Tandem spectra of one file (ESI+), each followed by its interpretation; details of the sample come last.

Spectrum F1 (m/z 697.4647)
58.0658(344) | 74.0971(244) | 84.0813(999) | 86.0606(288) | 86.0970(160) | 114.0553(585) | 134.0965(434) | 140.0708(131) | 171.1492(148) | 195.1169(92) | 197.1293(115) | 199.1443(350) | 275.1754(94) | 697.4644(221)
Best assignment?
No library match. No confident formula. Small ions: 171.1492 C9H19N2O+, 140.0708 C7H10NO2+, 134.0965 C9H12N+, 114.0553 C5H8NO2+, 86.0606 C4H8NO+, 84.0813 C5H10N+. RT = 9.1 min

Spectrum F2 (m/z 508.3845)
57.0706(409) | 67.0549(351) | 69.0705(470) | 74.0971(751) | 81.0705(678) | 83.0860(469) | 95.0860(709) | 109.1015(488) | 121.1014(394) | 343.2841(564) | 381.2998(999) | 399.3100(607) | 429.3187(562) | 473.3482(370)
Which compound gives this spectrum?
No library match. No confident formula. Precursor loses H2O + NH3 to 473.3482. Small ions: 109.1015 C8H13+, 95.0860 C7H11+, 83.0860 C6H11+. RT = 9.1 min

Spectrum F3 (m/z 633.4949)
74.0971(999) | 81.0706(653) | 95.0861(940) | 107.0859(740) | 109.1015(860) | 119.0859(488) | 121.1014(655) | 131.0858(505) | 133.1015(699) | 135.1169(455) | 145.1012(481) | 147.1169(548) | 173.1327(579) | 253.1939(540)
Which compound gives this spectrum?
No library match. No confident formula. Small ions: 173.1327 C13H17+, 131.0858 C10H11+, 119.0859 C9H11+, 109.1015 C8H13+, 107.0859 C8H11+, 95.0861 C7H11+. RT = 9.0 min

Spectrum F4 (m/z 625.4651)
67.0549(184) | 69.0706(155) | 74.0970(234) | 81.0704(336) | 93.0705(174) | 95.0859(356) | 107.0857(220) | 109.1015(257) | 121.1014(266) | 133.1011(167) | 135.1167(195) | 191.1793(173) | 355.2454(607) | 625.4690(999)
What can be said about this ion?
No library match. No confident formula. Small ions: 109.1015 C8H13+, 107.0857 C8H11+, 95.0859 C7H11+, 81.0704 C6H9+. RT = 9.0 min

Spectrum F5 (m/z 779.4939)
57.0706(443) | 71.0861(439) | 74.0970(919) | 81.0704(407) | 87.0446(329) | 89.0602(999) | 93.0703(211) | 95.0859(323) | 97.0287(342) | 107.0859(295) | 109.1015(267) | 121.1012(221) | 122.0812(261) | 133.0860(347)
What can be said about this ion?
Ion formula probably C43H71O12+. RT = 9.1 min.
Assigned peaks: 109.1015 C8H13+; 107.0859 C8H11+; 97.0287 C5H5O2+; 95.0859 C7H11+; 93.0703 C7H9+; 87.0446 C4H7O2+; 81.0704 C6H9+; 71.0861 C5H11+; 57.0706 C4H9+

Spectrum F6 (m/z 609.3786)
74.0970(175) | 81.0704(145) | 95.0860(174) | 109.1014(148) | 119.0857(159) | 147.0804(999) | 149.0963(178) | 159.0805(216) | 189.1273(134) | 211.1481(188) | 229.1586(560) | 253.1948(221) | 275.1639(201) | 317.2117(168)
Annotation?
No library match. No confident formula. Small ions: 149.0963 C10H13O+, 119.0857 C9H11+, 109.1014 C8H13+, 95.0860 C7H11+, 81.0704 C6H9+. RT = 9.0 min

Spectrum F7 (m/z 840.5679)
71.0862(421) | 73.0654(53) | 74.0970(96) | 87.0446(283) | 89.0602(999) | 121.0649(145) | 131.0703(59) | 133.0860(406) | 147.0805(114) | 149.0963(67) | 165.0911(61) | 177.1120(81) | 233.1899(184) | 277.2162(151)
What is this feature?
Ion C42H82NO15+, likely [M+NH4]+ of C42H78O15; structure open. RT = 9.1 min.
Assigned peaks: 277.2162 C18H29O2+; 233.1899 C16H25O+; 177.1120 C8H17O4+; 165.0911 C10H13O2+; 149.0963 C10H13O+; 147.0805 C10H11O+; 131.0703 C6H11O3+; 121.0649 C8H9O+; 89.0602 C4H9O2+; 87.0446 C4H7O2+; 73.0654 C4H9O+; 71.0862 C5H11+
Possible structures for C42H78O15 [M+NH4]+ (probability): Triton X-100.14, CC(C)(C)CC(C)(C)c1ccc(OCCOCCOCCOCCOCCOCCOCCOCCOCCOCCOCCOCCOCCOCCO)cc1 30%; CCCCCCCCc1ccc(OCCOCCOCCOCCOCCOCCOCCOCCOCCOCCOCCOCCOCCOCCO)cc1 15%; not listed 55%

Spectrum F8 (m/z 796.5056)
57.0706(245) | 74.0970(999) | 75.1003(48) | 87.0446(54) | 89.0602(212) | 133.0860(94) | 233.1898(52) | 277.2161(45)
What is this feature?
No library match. No confident formula. Small ions: 89.0602 C4H9O2+, 87.0446 C4H7O2+. RT = 9.0 min

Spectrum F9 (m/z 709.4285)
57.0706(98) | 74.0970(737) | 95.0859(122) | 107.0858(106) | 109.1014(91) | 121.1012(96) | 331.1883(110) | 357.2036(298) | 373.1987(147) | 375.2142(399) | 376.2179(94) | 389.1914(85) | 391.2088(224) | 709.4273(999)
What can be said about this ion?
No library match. No confident formula. Small ions: 109.1014 C8H13+, 107.0858 C8H11+, 95.0859 C7H11+, 74.0970 C4H12N+. RT = 8.9 min

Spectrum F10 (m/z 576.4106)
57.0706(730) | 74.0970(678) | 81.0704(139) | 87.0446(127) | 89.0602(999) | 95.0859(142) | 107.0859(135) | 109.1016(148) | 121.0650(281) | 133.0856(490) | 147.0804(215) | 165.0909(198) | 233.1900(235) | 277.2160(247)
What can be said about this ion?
Ion formula probably C30H58NO9+. RT = 9.1 min.
Assigned peaks: 277.2160 C18H29O2+; 233.1900 C16H25O+; 165.0909 C10H13O2+; 147.0804 C10H11O+; 121.0650 C8H9O+; 109.1016 C8H13+; 107.0859 C8H11+; 95.0859 C7H11+; 89.0602 C4H9O2+; 87.0446 C4H7O2+; 81.0704 C6H9+; 57.0706 C4H9+

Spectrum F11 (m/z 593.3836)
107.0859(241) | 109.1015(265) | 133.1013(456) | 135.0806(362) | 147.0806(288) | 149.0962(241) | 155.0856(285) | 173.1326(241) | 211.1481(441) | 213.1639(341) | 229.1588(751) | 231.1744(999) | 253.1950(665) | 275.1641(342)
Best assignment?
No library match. No confident formula. Small ions: 173.1326 C13H17+, 155.0856 C12H11+, 149.0962 C10H13O+, 135.0806 C9H11O+, 109.1015 C8H13+, 107.0859 C8H11+. RT = 9.1 min

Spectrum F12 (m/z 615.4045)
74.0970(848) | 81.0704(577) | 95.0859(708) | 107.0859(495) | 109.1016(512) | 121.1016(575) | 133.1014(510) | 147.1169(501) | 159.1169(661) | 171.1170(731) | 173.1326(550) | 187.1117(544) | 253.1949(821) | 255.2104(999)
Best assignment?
Ion formula probably C40H55O5+. This ion alone may not settle the call. RT = 8.9 min.
Assigned peaks: 255.2104 C19H27+; 253.1949 C19H25+; 187.1117 C13H15O+; 173.1326 C13H17+; 171.1170 C13H15+; 109.1016 C8H13+; 107.0859 C8H11+; 95.0859 C7H11+; 81.0704 C6H9+

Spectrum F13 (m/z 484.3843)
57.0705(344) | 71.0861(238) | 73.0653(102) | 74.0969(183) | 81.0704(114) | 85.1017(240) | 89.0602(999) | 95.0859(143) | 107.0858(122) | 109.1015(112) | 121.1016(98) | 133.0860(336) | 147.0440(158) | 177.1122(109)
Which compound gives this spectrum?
Ion C24H54NO8+, likely [M+NH4]+ of C24H50O8; structure open. RT = 8.9 min.
Assigned peaks: 177.1122 C8H17O4+; 147.0440 C9H7O2+; 109.1015 C8H13+; 107.0858 C8H11+; 95.0859 C7H11+; 89.0602 C4H9O2+; 85.1017 C6H13+; 81.0704 C6H9+; 73.0653 C4H9O+; 71.0861 C5H11+; 57.0705 C4H9+
Possible structures for C24H50O8 [M+NH4]+ (probability): CCCCCCCCCCOCCOCCOCCOCCOCCOCCOCCO 44%; not listed 56%

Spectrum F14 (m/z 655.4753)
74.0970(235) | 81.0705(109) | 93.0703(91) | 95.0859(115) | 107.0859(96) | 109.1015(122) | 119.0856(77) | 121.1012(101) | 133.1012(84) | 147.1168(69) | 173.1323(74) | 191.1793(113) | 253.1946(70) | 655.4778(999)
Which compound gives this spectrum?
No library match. No confident formula. Small ions: 173.1323 C13H17+, 119.0856 C9H11+, 109.1015 C8H13+, 107.0859 C8H11+, 95.0859 C7H11+, 93.0703 C7H9+, 74.0970 C4H12N+. RT = 9.0 min

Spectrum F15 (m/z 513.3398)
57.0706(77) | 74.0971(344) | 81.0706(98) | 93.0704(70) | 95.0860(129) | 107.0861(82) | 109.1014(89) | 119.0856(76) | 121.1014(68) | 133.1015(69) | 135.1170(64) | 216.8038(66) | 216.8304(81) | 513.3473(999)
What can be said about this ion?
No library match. No confident formula. Small ions: 119.0856 C9H11+, 109.1014 C8H13+, 107.0861 C8H11+, 95.0860 C7H11+, 93.0704 C7H9+. RT = 9.1 min

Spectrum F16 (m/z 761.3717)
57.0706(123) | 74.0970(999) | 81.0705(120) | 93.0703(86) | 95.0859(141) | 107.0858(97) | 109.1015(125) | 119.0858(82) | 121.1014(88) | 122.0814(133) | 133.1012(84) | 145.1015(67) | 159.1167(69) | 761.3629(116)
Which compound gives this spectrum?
The ion is C35H62KO15+. This ion alone may not settle the call. Some main peaks are unassigned, so the spectrum may be mixed. RT = 9.0 min

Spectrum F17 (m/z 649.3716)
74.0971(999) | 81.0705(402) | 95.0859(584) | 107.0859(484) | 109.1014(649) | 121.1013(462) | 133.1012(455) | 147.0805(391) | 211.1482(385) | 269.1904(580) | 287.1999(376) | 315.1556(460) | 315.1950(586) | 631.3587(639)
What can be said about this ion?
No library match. No confident formula. Small ions: 109.1014 C8H13+, 107.0859 C8H11+, 95.0859 C7H11+. RT = 9.0 min

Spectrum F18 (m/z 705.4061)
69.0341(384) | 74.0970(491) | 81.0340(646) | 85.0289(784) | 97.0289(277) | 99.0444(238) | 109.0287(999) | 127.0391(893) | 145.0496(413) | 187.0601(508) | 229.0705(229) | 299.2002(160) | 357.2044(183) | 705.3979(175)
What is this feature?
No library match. No confident formula. Small ions: 145.0496 C6H9O4+, 127.0391 C6H7O3+, 109.0287 C6H5O2+, 99.0444 C5H7O2+, 97.0289 C5H5O2+, 85.0289 C4H5O2+, 81.0340 C5H5O+. RT = 8.9 min

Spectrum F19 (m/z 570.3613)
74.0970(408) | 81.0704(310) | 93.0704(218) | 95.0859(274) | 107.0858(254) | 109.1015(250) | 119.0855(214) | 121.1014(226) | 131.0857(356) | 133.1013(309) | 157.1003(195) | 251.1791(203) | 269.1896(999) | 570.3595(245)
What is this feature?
Ion C28H53NNaO9+, likely [M+Na]+ of C28H53NO9; structure open. This ion alone may not settle the call. RT = 9.0 min.
Assigned peaks: 570.3595 C28H53NNaO9+ precursor; 269.1896 C19H25O+; 251.1791 C19H23+; 131.0857 C10H11+; 119.0855 C9H11+; 109.1015 C8H13+; 107.0858 C8H11+; 95.0859 C7H11+; 93.0704 C7H9+; 81.0704 C6H9+; 74.0970 C4H12N+

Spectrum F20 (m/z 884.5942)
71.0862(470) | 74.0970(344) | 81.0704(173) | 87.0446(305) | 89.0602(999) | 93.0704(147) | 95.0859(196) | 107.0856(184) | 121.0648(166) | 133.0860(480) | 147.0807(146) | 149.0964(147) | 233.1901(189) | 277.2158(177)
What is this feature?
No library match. No confident formula. Small ions: 149.0964 C10H13O+, 121.0648 C8H9O+, 107.0856 C8H11+, 95.0859 C7H11+, 93.0704 C7H9+, 89.0602 C4H9O2+, 87.0446 C4H7O2+, 81.0704 C6H9+. RT = 9.1 min

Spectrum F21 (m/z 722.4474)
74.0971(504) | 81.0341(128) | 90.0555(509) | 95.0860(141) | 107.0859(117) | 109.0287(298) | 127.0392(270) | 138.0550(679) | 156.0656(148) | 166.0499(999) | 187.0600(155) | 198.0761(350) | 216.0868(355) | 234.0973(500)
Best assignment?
Ion formula probably C39H64NO11+. Likely class: Prenol lipids. RT = 9.0 min.
Assigned peaks: 234.0973 C9H16NO6+; 216.0868 C9H14NO5+; 198.0761 C9H12NO4+; 187.0600 C8H11O5+; 166.0499 C8H8NO3+; 156.0656 C7H10NO3+; 138.0550 C7H8NO2+; 127.0392 C6H7O3+; 109.0287 C6H5O2+; 107.0859 C8H11+; 95.0860 C7H11+; 90.0555 C3H8NO2+; 81.0341 C5H5O+; 74.0971 C4H12N+

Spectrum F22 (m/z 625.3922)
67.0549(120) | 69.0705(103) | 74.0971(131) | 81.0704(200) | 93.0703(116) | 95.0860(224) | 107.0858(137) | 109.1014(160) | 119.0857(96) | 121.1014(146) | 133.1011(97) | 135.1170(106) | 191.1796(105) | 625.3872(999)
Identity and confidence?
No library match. No confident formula. Small ions: 119.0857 C9H11+, 109.1014 C8H13+, 107.0858 C8H11+, 95.0860 C7H11+, 93.0703 C7H9+, 81.0704 C6H9+. RT = 9.1 min

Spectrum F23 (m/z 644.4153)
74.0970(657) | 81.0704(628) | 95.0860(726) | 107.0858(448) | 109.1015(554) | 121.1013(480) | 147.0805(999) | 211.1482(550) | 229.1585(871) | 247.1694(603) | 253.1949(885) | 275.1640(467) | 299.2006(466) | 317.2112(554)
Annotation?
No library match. Candidate ion formulas, none certain: C37H58NO8+ (score 0.73, explains 90%). Under C37H58NO8+: main product ions: 317.2112 C20H29O3+, 299.2006 C20H27O2+, 275.1640 C17H23O3+, 253.1949 C19H25+, 247.1694 C16H23O2+, 229.1585 C16H21O+, 211.1482 C16H19+, 147.0805 C10H11O+, 109.1015 C8H13+, 107.0858 C8H11+, 95.0860 C7H11+, 81.0704 C6H9+, 74.0970 C4H12N+. RT = 9.0 min

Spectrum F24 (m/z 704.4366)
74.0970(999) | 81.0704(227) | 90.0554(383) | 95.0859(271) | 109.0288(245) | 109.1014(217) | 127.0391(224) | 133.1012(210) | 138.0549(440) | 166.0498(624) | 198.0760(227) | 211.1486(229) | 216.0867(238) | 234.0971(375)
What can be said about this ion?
Ion formula probably C39H62NO10+. RT = 9.0 min.
Assigned peaks: 234.0971 C9H16NO6+; 216.0867 C9H14NO5+; 211.1486 C16H19+; 198.0760 C9H12NO4+; 166.0498 C8H8NO3+; 138.0549 C7H8NO2+; 127.0391 C6H7O3+; 109.1014 C8H13+; 109.0288 C6H5O2+; 95.0859 C7H11+; 90.0554 C3H8NO2+; 81.0704 C6H9+; 74.0970 C4H12N+

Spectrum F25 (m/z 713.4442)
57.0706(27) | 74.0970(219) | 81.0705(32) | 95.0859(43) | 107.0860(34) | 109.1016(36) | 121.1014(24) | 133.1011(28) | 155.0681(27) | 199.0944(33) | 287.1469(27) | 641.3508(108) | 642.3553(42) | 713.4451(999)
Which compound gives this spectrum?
Ion formula probably C36H66NaO12+. This ion alone may not settle the call. RT = 9.1 min.
Assigned peaks: 713.4451 C36H66NaO12+ precursor; 641.3508 C31H54NaO12+ (loss of C5H12); 287.1469 C12H24NaO6+; 199.0944 C8H16NaO4+; 155.0681 C6H12NaO3+; 109.1016 C8H13+; 107.0860 C8H11+; 95.0859 C7H11+; 81.0705 C6H9+; 57.0706 C4H9+

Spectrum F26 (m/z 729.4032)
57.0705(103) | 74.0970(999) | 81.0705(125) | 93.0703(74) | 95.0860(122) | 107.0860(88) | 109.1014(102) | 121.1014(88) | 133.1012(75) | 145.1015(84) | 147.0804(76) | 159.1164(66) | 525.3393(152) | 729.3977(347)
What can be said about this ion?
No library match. No confident formula. Small ions: 109.1014 C8H13+, 107.0860 C8H11+, 95.0860 C7H11+, 93.0703 C7H9+. RT = 9.0 min

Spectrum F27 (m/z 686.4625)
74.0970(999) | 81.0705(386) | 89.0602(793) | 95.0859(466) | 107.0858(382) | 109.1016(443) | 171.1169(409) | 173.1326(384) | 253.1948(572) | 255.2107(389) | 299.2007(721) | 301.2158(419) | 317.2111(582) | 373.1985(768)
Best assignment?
Ion formula probably C40H64NO8+. RT = 9.1 min.
Assigned peaks: 317.2111 C20H29O3+; 301.2158 C20H29O2+; 299.2007 C20H27O2+; 255.2107 C19H27+; 253.1948 C19H25+; 173.1326 C13H17+; 171.1169 C13H15+; 109.1016 C8H13+; 107.0858 C8H11+; 95.0859 C7H11+; 81.0705 C6H9+

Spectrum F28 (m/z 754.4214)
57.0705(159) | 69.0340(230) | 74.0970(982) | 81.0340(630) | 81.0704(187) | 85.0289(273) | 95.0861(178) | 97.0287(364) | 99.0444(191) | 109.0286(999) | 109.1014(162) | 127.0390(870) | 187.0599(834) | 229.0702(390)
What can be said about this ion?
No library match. Candidate ion formulas, none certain: C48H56N3O5+ (score 0.11, explains 93%). Small ions: 127.0390 C6H7O3+, 109.1014 C8H13+, 109.0286 C6H5O2+, 99.0444 C5H7O2+, 97.0287 C5H5O2+, 95.0861 C7H11+, 85.0289 C4H5O2+, 81.0704 C6H9+, 81.0340 C5H5O+, 74.0970 C4H12N+, 69.0340 C4H5O+. RT = 8.9 min

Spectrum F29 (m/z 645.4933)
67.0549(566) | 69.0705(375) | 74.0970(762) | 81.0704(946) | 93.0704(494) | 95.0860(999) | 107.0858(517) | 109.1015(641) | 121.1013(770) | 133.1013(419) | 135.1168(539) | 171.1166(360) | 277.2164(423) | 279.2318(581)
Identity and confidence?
Ion formula probably C36H69O9+. This ion alone may not settle the call. RT = 9.0 min.
Assigned peaks: 279.2318 C18H31O2+; 277.2164 C18H29O2+; 171.1166 C13H15+; 109.1015 C8H13+; 107.0858 C8H11+; 95.0860 C7H11+; 93.0704 C7H9+; 81.0704 C6H9+; 69.0705 C5H9+; 67.0549 C5H7+

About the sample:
Source given for the study: environmental samples
Acquired on: Q Exactive HF
Preparation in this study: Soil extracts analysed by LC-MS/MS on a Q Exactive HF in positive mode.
Material: forest soil
Setting: forest
Method: positive mode LC-MS/MS, Q Exactive HF
Dataset: Tuebingen Forest Soil Meta-Metabolome
Tags: Soil, Meta-Metabolome
